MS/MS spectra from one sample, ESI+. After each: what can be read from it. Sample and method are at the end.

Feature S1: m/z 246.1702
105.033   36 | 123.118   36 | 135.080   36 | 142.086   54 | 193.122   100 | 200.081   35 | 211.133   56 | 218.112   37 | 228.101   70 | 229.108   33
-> Fragments: 211.133 C12H19O3+, 193.122 C12H17O2+, 142.086 C7H12NO2+, 135.080 C9H11O+, 123.118 C9H15+, 105.033 C7H5O+. Ion formula probably C12H24NO4+. Confidence 0.80. RT 5.2 min.

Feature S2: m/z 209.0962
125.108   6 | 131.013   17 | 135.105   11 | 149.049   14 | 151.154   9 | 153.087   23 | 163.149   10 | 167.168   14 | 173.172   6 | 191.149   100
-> Ion formula C15H13O+; adduct and structure open. A better scan would help confirm this. Some main peaks are unassigned, so the spectrum may be mixed. RT 7.8 min.

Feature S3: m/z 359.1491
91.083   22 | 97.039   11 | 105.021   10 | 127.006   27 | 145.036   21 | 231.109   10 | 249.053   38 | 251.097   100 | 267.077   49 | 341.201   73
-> Ion formula probably C20H23O6+. A better scan would help confirm this. Some main peaks are unassigned, so the spectrum may be mixed. RT 6.8 min.

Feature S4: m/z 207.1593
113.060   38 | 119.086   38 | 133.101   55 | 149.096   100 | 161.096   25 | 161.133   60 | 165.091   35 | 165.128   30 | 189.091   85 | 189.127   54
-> Unknown. RT 5.5 min.

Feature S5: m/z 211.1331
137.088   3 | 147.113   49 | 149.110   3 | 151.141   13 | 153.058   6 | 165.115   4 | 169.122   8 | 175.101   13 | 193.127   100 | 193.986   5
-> Ion formula probably C12H19O3+. Some main peaks are unassigned, so the spectrum may be mixed. RT 4.5 min.

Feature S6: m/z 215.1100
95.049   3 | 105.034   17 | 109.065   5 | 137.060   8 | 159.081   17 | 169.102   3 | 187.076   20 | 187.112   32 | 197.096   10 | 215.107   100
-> By mass alone: 109.065 C7H9O+, 95.049 C6H7O+. RT 6.1 min.

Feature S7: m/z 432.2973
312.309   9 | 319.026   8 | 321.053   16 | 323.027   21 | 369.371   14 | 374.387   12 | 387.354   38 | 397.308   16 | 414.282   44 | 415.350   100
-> Ion formula C23H38N5O3+; adduct and structure open. This ion alone may not settle the call. Some main peaks are unassigned, so the spectrum may be mixed. RT 6.8 min.

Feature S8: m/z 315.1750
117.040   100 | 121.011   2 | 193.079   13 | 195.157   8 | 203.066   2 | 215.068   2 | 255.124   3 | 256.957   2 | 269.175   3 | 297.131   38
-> Ion formula probably C23H23O+. A better scan would help confirm this. Some main peaks are unassigned, so the spectrum may be mixed. RT 2.5 min.

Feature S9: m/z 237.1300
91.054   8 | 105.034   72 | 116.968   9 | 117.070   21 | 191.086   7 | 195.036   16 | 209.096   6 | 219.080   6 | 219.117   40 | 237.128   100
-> Fragment formulas: 219.117 C17H15+, 117.070 C9H9+, 105.034 C7H5O+, 91.054 C7H7+. Ion C17H17O+, likely [M+H]+ of C17H16O; structure open. Confidence 0.87. RT 9.5 min.

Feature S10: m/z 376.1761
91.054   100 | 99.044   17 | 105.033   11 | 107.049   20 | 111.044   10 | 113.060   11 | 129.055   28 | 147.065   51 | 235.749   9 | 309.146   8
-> Peaks explained: 147.065 C6H11O4+, 129.055 C6H9O3+, 107.049 C7H7O+, 105.033 C7H5O+, 99.044 C5H7O2+, 91.054 C7H7+. Ion C20H26NO6+, likely [M+NH4]+ of C20H22O6; structure open. Confidence 0.79. RT 5.7 min.
Chance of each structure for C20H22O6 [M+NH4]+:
- OCC(O)C1OC(c2ccccc2)OC2COC(c3ccccc3)OC21, p=0.13
- OC1COC(c2ccccc2)OC1C(O)C1COC(c2ccccc2)O1, p=0.08
- OCC1OC(c2ccccc2)OC2C(CO)OC(c3ccccc3)OC12, p=0.08
- OC(C1COC(c2ccccc2)O1)C(O)C1COC(c2ccccc2)O1, p=0.07
- OC1COC(c2ccccc2)OC(C2COC(c3ccccc3)O2)C1O, p=0.05
- other, p=0.59

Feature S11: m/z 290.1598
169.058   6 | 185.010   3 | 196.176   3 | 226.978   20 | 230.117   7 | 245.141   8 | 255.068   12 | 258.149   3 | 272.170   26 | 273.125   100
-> Ion formula C13H24NO6+; adduct and structure open. A better scan would help confirm this. Some main peaks are unassigned, so the spectrum may be mixed. RT 2.7 min.

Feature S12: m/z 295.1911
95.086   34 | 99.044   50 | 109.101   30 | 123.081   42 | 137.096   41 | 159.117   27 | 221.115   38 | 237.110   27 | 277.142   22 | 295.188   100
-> Fragment formulas: 159.117 C12H15+, 137.096 C9H13O+, 123.081 C8H11O+, 109.101 C8H13+, 99.044 C5H7O2+, 95.086 C7H11+. Ion C17H27O4+, likely [M+H]+ of C17H26O4; structure open. Confidence 0.74. RT 4.9 min.

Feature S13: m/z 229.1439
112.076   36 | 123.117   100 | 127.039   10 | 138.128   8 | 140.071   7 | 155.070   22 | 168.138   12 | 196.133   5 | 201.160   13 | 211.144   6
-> By mass alone: 168.138 C10H18NO+, 155.070 C8H11O3+, 138.128 C9H16N+, 127.039 C6H7O3+, 123.117 C9H15+. RT 4.9 min.

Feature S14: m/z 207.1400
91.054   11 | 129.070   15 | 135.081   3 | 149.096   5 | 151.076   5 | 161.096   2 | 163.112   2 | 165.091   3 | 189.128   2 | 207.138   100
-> Ion C13H19O2+, likely [M+H]+ of C13H18O2; structure open. Confidence 0.78. RT 9.6 min.

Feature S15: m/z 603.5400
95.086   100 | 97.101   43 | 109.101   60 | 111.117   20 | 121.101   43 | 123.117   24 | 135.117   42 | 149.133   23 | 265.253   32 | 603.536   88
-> By mass alone: 135.117 C10H15+, 121.101 C9H13+, 109.101 C8H13+, 97.101 C7H13+, 95.086 C7H11+. RT 2.9 min.

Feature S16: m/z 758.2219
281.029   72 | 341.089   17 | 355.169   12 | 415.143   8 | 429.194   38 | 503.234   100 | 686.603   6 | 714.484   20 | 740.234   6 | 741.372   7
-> Reads as siloxane background ion. A better scan would help confirm this. Confidence 0.93. RT 3.8 min.

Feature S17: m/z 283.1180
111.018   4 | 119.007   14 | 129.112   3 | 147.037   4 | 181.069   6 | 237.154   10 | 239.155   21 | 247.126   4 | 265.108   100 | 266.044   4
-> Ranked ion formulas (unconfirmed): C14H19O6+ 0.51. The first would be C14H18O6 as [M+H]+. Precursor loses H2O to 265.108. RT 6.8 min.

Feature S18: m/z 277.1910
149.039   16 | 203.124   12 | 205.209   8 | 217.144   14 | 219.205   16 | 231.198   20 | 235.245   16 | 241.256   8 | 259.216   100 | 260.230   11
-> Ion formula probably C16H25N2O2+. A better scan would help confirm this. RT 6.7 min.

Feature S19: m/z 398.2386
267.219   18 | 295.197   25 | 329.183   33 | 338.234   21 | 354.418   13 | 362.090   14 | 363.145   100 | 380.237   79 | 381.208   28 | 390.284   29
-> Ion formula probably C17H36NO9+. This ion alone may not settle the call. Some main peaks are unassigned, so the spectrum may be mixed. RT 4.7 min.

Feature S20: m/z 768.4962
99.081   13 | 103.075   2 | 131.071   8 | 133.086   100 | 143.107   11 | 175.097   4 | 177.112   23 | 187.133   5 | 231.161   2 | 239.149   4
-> By mass alone: 133.086 C6H13O3+, 131.071 C6H11O3+, 99.081 C6H11O+. RT 4.6 min.

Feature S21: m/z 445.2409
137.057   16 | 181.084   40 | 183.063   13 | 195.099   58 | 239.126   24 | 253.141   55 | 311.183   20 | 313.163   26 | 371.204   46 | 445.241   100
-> Main product ions: 253.141 C12H22NaO4+, 195.099 C9H16NaO3+. Ion formula probably C20H38NaO9+. Confidence 0.69. RT 4.9 min.

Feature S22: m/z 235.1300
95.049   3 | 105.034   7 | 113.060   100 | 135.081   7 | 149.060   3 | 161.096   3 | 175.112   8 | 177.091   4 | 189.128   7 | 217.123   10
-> Ranked ion formulas (unconfirmed): C9H19N2O5+ 0.09. By mass alone: 113.060 C6H9O2+. RT 7.4 min.

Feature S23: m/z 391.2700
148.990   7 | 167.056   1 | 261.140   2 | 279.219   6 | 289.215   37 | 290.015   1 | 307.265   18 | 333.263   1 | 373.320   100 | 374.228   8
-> Ion formula C21H35N4O3+; adduct and structure open. A better scan would help confirm this. Some main peaks are unassigned, so the spectrum may be mixed. RT 6.8 min.

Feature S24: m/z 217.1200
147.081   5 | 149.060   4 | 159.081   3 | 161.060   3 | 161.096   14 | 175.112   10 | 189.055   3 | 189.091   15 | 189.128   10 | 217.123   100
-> Main product ions: 189.128 C13H17O+, 189.091 C12H13O2+, 175.112 C12H15O+, 161.096 C11H13O+. Ion C14H17O2+, likely [M+H]+ of C14H16O2; structure open. Confidence 0.76. RT 7.0 min.

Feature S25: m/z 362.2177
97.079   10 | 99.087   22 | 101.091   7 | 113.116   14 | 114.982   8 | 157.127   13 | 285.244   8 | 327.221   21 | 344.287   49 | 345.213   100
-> Ion formula probably C17H32NO7+. A better scan would help confirm this. RT 5.8 min.

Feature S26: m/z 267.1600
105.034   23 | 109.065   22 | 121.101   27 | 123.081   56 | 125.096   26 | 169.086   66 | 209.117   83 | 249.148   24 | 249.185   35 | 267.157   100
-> Precursor loses C6H10O4 to 121.101. By mass alone: 125.096 C8H13O+, 123.081 C8H11O+, 121.101 C9H13+, 109.065 C7H9O+. RT 5.6 min.

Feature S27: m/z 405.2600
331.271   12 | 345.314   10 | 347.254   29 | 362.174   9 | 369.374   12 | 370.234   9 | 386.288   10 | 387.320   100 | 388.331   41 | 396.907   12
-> Ion formula probably C22H38NaO5+. A better scan would help confirm this. Some main peaks are unassigned, so the spectrum may be mixed. RT 5.2 min.

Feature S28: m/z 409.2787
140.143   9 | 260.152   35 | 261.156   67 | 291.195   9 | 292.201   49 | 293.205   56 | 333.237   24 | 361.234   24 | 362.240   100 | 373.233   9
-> By mass alone: 140.143 C9H18N+. RT 6.4 min.

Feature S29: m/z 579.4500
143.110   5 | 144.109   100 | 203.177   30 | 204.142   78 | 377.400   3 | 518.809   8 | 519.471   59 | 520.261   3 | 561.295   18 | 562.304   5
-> Ion formula probably C30H64N2O6P+. Some main peaks are unassigned, so the spectrum may be mixed. RT 9.1 min.

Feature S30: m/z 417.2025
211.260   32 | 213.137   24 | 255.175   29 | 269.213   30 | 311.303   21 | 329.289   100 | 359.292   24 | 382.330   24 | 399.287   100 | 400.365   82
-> Ion formula probably C22H29N2O6+. This ion alone may not settle the call. Some main peaks are unassigned, so the spectrum may be mixed. RT 5.7 min.

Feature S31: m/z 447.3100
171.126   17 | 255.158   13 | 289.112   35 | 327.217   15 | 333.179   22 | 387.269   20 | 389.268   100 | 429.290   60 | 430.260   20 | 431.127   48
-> Fragment formulas: 389.268 C24H37O4+, 327.217 C18H31O5+. Ion formula probably C27H43O5+. Some main peaks are unassigned, so the spectrum may be mixed. RT 6.9 min.

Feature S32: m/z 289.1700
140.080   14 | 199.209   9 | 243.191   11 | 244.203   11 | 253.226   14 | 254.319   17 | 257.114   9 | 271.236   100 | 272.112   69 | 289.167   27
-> No confident match or formula. RT 4.7 min.

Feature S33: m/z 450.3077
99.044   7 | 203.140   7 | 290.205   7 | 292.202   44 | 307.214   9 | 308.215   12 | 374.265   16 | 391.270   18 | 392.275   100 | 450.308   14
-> By mass alone: 99.044 C5H7O2+. RT 6.4 min.

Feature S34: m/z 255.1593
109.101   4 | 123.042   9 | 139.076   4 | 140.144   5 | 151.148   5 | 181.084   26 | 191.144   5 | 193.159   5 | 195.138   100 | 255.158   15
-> Main product ions: 195.138 C12H19O2+, 193.159 C13H21O+, 151.148 C11H19+. Ion C14H23O4+, likely [M+H]+ of C14H22O4; structure open. Confidence 0.86. RT 4.1 min.

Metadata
Species: Homo sapiens
Mass spectrometer: LTQ Orbitrap Velos
Preparation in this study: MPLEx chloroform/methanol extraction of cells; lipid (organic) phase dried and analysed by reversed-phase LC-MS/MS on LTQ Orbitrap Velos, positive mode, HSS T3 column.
Treatment: mock infection
Material: primary human airway epithelial cells
Method: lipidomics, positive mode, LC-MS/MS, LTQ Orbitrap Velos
Extract: MPLEx chloroform/methanol, lipid phase
Time: 36 h
Dataset: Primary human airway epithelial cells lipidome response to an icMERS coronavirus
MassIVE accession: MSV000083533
